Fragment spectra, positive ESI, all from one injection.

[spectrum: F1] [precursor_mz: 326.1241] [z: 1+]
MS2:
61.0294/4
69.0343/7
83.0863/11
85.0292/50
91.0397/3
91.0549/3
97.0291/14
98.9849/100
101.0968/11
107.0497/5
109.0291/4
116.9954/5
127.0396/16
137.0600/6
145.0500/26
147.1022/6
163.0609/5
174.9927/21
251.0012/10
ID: Ion formula probably C15H20NO7+. Retention time: 8.0 min.
Assigned peaks: 69.0343 = C4H5O+; 83.0863 = C6H11+; 85.0292 = C4H5O2+; 97.0291 = C5H5O2+; 101.0968 = C6H13O+; 107.0497 = C7H7O+; 109.0291 = C6H5O2+; 127.0396 = C6H7O3+; 137.0600 = C8H9O2+; 145.0500 = C6H9O4+; 147.1022 = C7H15O3+; 163.0609 = C6H11O5+

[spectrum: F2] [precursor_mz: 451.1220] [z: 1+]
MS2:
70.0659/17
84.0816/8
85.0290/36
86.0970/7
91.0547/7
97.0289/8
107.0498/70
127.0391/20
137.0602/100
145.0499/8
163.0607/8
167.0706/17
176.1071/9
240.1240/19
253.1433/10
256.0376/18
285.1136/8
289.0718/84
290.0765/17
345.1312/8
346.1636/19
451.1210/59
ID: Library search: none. No confident formula. Small ions: 163.0607 C6H11O5+, 107.0498 C7H7O+, 97.0289 C5H5O2+, 91.0547 C7H7+, 86.0970 C5H12N+, 85.0290 C4H5O2+, 84.0816 C5H10N+, 70.0659 C4H8N+. Retention time: 8.0 min.

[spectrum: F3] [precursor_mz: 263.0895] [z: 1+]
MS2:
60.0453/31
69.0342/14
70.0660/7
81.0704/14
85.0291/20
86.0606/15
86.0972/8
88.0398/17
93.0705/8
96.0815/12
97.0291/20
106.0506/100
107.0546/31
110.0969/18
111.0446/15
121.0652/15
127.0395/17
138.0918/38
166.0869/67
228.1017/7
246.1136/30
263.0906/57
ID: Ion formula probably C12H16NaO5+. Another ion of the same compound would help confirm this. Some main peaks are unassigned, so the spectrum may be mixed. Retention time: 8.0 min.

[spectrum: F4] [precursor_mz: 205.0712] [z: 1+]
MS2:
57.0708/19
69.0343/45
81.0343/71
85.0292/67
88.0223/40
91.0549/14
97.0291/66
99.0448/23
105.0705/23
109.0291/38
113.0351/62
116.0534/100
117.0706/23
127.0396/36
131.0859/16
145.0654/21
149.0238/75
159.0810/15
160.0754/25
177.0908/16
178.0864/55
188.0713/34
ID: The ion is C8H13O6+. Retention time: 8.1 min.

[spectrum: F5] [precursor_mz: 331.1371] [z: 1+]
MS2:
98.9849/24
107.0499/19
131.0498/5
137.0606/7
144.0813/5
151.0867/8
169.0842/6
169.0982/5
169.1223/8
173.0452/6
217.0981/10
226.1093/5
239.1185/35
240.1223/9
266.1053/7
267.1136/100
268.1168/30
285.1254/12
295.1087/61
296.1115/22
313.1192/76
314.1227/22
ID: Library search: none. No confident formula. Small ions: 137.0606 C8H9O2+, 107.0499 C7H7O+. Retention time: 8.0 min.

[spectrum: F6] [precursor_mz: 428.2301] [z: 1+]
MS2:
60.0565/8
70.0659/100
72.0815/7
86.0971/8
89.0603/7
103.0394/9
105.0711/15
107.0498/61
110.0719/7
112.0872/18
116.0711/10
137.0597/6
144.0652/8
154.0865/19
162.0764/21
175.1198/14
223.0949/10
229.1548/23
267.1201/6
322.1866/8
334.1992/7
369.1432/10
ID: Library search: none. No confident formula. Small ions: 116.0711 C5H10NO2+, 112.0872 C5H10N3+, 110.0719 C5H8N3+, 107.0498 C7H7O+, 103.0394 C4H7O3+, 89.0603 C4H9O2+, 86.0971 C5H12N+, 72.0815 C4H10N+, 70.0659 C4H8N+. Retention time: 8.1 min.

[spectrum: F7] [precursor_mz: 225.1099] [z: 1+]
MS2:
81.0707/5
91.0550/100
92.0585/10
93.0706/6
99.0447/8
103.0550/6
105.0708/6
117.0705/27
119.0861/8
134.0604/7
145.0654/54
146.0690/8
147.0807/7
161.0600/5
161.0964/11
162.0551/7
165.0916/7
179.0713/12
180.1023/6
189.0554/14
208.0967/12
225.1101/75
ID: Ion C10H18NaO4+, likely [M+Na]+ of C10H18O4; structure open. Retention time: 8.1 min.
Assigned peaks: 81.0707 = C6H9+; 91.0550 = C7H7+; 93.0706 = C7H9+; 99.0447 = C5H7O2+; 103.0550 = C8H7+; 105.0708 = C8H9+; 117.0705 = C9H9+; 119.0861 = C9H11+; 147.0807 = C10H11O+ (H7NaO3 lost); 165.0916 = C10H13O2+ (H5NaO2 lost); 225.1101 = C10H18NaO4+ precursor

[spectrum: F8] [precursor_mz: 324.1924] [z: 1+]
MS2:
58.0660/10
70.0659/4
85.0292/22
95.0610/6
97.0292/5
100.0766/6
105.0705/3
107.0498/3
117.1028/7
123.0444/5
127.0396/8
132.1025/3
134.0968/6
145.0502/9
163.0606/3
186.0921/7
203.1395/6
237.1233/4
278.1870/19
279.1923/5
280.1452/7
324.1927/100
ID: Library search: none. No confident formula. Losses from the precursor: CH2O2 to 278.1870. Small ions: 145.0502 C6H9O4+, 134.0968 C9H12N+, 132.1025 C6H14NO2+, 127.0396 C6H7O3+, 123.0444 C7H7O2+, 117.1028 C5H13N2O+, 107.0498 C7H7O+, 105.0705 C8H9+, 100.0766 C5H10NO+, 97.0292 C5H5O2+, 95.0610 C5H7N2+, 85.0292 C4H5O2+, 70.0659 C4H8N+. Retention time: 8.1 min.

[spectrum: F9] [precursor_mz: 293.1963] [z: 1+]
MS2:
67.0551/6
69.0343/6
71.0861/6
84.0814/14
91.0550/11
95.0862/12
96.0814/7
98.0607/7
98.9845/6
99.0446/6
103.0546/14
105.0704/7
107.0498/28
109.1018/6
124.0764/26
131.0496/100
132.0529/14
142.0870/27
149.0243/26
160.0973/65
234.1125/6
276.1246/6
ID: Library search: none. No confident formula. Small ions: 142.0870 C7H12NO2+, 124.0764 C7H10NO+, 98.0607 C5H8NO+, 96.0814 C6H10N+, 91.0550 C7H7+, 84.0814 C5H10N+, 71.0861 C5H11+, 69.0343 C4H5O+, 67.0551 C5H7+. Retention time: 8.1 min.

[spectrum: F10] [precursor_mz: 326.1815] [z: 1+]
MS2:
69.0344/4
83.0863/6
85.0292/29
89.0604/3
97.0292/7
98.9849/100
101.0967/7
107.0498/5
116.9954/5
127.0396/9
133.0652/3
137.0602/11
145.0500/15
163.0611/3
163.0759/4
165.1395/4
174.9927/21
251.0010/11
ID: Ion C13H28NO8+, likely [M+NH4]+ of C13H24O8; structure open. Some main peaks are unassigned, so the spectrum may be mixed. Retention time: 8.0 min.

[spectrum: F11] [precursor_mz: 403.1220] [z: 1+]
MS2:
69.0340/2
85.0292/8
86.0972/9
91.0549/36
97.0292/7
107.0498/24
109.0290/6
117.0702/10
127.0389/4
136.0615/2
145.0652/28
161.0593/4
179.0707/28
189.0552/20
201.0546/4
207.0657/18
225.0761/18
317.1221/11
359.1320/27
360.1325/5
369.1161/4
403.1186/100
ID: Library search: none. No confident formula. Losses from the precursor: C3H2O3 to 317.1221. Small ions: 145.0652 C10H9O+, 117.0702 C9H9+, 109.0290 C6H5O2+, 107.0498 C7H7O+, 97.0292 C5H5O2+, 91.0549 C7H7+, 86.0972 C5H12N+, 85.0292 C4H5O2+. Retention time: 8.1 min.

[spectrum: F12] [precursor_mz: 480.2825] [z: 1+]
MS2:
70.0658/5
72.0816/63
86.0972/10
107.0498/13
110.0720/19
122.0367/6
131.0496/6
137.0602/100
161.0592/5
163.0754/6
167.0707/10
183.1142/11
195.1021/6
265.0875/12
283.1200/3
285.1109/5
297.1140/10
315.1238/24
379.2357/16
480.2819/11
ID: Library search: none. Candidate ion formulas, none certain: C23H38N5O6+ 0.12. Small ions: 110.0720 C5H8N3+, 107.0498 C7H7O+, 86.0972 C5H12N+, 72.0816 C4H10N+, 70.0658 C4H8N+. Retention time: 8.0 min.

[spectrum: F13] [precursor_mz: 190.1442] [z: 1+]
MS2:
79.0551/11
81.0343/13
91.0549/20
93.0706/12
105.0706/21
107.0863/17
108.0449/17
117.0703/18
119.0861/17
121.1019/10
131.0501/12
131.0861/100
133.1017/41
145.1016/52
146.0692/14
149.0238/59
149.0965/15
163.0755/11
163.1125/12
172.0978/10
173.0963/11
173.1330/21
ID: The ion is C9H20NO3+. Another ion of the same compound would help confirm this. Some main peaks are unassigned, so the spectrum may be mixed. Retention time: 8.0 min.

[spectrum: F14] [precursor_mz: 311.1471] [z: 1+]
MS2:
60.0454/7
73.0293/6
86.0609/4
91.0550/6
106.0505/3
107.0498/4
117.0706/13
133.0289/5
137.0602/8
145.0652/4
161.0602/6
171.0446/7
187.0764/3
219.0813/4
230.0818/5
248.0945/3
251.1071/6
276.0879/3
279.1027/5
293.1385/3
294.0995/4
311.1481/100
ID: Ion formula probably C14H24NaO6+. Another ion of the same compound would help confirm this. Retention time: 8.0 min.
Assigned peaks: 73.0293 = C3H5O2+; 91.0550 = C7H7+; 107.0498 = C7H7O+; 117.0706 = C9H9+; 133.0289 = C8H5O2+; 137.0602 = C8H9O2+; 145.0652 = C10H9O+; 161.0602 = C10H9O2+; 187.0764 = C12H11O2+; 311.1481 = C14H24NaO6+ precursor

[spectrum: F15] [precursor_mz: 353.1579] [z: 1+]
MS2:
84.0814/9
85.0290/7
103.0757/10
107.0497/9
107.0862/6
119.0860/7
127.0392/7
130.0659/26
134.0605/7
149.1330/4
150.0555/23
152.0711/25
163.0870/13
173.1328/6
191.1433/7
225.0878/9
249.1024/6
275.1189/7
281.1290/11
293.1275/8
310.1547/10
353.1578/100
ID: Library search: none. No confident formula. Small ions: 163.0870 C9H11N2O+, 152.0711 C8H10NO2+, 149.1330 C11H17+, 134.0605 C8H8NO+, 130.0659 C9H8N+, 127.0392 C6H7O3+, 119.0860 C9H11+, 107.0862 C8H11+, 107.0497 C7H7O+, 103.0757 C5H11O2+, 85.0290 C4H5O2+, 84.0814 C5H10N+. Retention time: 8.1 min.

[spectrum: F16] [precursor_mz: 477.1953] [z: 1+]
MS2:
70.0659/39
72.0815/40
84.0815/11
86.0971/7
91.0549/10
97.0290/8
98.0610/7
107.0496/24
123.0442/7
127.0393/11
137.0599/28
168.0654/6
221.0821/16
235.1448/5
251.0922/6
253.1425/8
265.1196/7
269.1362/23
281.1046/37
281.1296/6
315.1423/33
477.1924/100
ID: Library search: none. No confident formula. Losses from the precursor: C6H10O5 to 315.1423. Small ions: 127.0393 C6H7O3+, 107.0496 C7H7O+, 98.0610 C5H8NO+, 97.0290 C5H5O2+, 91.0549 C7H7+, 86.0971 C5H12N+, 84.0815 C5H10N+, 72.0815 C4H10N+, 70.0659 C4H8N+. Retention time: 8.1 min.

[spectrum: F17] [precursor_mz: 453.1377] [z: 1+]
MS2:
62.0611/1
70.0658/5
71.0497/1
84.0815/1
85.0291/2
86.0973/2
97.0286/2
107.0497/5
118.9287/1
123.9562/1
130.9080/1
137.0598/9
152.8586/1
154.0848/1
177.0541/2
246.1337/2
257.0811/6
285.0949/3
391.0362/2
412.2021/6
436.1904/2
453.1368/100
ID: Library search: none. No confident formula. Small ions: 107.0497 C7H7O+, 97.0286 C5H5O2+, 86.0973 C5H12N+, 85.0291 C4H5O2+, 84.0815 C5H10N+, 71.0497 C4H7O+, 70.0658 C4H8N+. Retention time: 8.1 min.

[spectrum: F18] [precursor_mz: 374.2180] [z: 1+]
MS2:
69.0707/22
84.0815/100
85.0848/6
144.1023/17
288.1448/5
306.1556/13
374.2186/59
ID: Ion formula probably C18H32NO7+. Retention time: 8.0 min.
Assigned peaks: 69.0707 = C5H9+; 84.0815 = C5H10N+; 144.1023 = C7H14NO2+; 288.1448 = C13H22NO6+ (C5H10O lost); 306.1556 = C13H24NO7+ (C5H8 lost); 374.2186 = C18H32NO7+ precursor

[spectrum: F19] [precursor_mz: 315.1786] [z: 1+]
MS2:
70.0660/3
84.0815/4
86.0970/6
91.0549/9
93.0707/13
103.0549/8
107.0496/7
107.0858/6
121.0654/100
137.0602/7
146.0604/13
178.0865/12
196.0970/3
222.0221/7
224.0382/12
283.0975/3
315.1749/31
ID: Ion C14H28NaO6+, likely [M+Na]+ of C14H28O6; structure open. Another ion of the same compound would help confirm this. Retention time: 8.1 min.
Assigned peaks: 91.0549 = C7H7+; 93.0707 = C7H9+; 103.0549 = C8H7+; 107.0496 = C7H7O+; 107.0858 = C8H11+; 121.0654 = C8H9O+; 137.0602 = C8H9O2+

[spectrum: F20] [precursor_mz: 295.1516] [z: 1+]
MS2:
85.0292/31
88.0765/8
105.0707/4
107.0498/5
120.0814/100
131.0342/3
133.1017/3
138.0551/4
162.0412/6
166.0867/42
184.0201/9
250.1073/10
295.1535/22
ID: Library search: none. No confident formula. Small ions: 120.0814 C8H10N+, 88.0765 C4H10NO+, 85.0292 C4H5O2+. Retention time: 8.1 min.

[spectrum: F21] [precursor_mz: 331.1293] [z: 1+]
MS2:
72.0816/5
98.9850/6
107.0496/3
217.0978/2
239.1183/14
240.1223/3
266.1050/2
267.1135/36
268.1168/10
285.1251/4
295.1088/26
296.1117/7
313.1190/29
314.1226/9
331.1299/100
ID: Ion formula probably C17H19N2O5+. A better scan would help confirm this. Retention time: 8.1 min.
Assigned peaks: 72.0816 = C4H10N+; 107.0496 = C7H7O+; 217.0978 = C12H13N2O2+; 239.1183 = C15H15N2O+ (C2H4O4 lost); 267.1135 = C16H15N2O2+ (CH2O2 + H2O lost); 285.1251 = C16H17N2O3+ (CH2O2 lost); 295.1088 = C17H15N2O3+ (2 H2O lost); 313.1190 = C17H17N2O4+ (H2O lost); 331.1299 = C17H19N2O5+ precursor

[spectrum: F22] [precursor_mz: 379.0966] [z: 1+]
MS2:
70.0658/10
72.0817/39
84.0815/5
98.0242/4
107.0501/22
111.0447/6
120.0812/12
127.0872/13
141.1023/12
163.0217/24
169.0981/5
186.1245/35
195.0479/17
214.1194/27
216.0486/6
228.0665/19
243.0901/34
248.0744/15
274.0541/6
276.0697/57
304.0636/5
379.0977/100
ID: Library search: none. No confident formula. Small ions: 169.0981 C8H13N2O2+, 127.0872 C6H11N2O+, 120.0812 C8H10N+, 111.0447 C6H7O2+, 107.0501 C7H7O+, 98.0242 C4H4NO2+, 84.0815 C5H10N+, 70.0658 C4H8N+. Retention time: 8.1 min.

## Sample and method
Species: Cyrtopodium glutiniferum
Mass spectrometer: Q Exactive Plus
Study design: Extracts of the orchid Cyrtopodium glutiniferum from the Brazilian Atlantic Forest were profiled by LC-MS for bioprospecting of potentially therapeutic compounds. Runs come from two sample groups, each with three samples injected in triplicate.
Preparation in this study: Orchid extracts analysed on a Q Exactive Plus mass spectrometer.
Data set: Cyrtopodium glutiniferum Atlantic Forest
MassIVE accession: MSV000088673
